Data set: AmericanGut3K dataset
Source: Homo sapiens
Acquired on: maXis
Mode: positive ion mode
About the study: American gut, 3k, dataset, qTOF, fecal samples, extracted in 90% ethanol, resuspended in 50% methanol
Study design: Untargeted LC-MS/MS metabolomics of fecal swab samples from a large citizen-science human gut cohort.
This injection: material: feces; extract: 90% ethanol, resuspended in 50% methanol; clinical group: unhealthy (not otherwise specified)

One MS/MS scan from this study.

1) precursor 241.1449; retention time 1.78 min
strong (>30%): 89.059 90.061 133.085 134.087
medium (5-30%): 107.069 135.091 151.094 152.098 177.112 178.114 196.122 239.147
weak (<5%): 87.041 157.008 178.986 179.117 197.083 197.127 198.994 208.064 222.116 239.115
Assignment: Low-mass fragments fit 107.069 C4H11O3+.
